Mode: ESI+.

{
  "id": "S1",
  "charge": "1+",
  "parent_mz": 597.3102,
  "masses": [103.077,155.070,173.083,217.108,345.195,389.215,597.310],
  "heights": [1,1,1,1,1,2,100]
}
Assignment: Formula candidates: C27H49O14+, score 0.27; C34H45O9+, score 0.09. tR 5.0 min.

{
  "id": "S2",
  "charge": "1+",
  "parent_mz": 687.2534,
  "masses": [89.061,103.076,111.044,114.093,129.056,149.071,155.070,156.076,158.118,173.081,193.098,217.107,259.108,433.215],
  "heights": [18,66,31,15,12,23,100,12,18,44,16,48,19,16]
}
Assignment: By mass alone: 89.061 C4H9O2+. Possible markers: 89.061 (polyethylene glycol unit). tR 5.0 min.

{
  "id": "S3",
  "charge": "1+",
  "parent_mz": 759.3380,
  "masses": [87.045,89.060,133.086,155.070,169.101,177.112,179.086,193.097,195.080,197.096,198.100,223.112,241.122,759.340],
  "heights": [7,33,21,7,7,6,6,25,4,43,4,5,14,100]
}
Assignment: Likely formula C34H56O17 ([M+Na]+, ion C34H56NaO17+). This ion alone may not settle the call. tR 5.0 min.
Peaks:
759.340 = C34H56NaO17+ precursor
177.112 = C8H17O4+
133.086 = C6H13O3+
89.060 = C4H9O2+
87.045 = C4H7O2+

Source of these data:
Species: Homo sapiens
Mass spectrometer: Q Exactive
Study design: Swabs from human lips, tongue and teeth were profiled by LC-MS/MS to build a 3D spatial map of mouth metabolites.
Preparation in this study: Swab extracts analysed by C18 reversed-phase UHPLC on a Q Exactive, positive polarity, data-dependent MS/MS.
Method: C18 RP-UHPLC, Q Exactive, positive mode
Material: mouth swab
Data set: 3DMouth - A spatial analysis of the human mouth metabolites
